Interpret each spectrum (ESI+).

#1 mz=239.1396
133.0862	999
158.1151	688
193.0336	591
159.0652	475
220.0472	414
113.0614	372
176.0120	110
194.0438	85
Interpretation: Ion formula probably C12H19N2O3+. A better scan would help confirm this. RT 1.4 min.

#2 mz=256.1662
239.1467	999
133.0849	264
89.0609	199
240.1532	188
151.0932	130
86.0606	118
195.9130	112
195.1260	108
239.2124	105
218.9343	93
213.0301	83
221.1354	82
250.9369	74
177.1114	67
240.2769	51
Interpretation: Ion formula probably C12H22N3O3+. Another ion of the same compound would help confirm this. Much of the strong signal is not assigned to this ion. RT 1.5 min.

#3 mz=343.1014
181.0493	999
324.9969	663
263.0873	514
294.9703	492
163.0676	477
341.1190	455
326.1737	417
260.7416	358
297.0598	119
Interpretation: Precursor loses C2H6O to 297.0598, C6H10O5 to 181.0493. No formula scored well. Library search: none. RT 2.2 min.

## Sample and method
Species: Homo sapiens
Acquired on: maXis
Preparation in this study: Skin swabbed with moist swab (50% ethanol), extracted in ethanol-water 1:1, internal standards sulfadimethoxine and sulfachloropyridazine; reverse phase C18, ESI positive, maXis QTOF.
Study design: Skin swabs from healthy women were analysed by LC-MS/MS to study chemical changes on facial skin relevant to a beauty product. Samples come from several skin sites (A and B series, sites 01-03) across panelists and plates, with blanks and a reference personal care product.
Extract: ethanol-water 1:1
Clinical group: healthy
Method: C18 reverse phase, ESI positive, maXis
Material: facial skin swab
Data set: Shiseido skin samples
Keywords: skin, beauty products
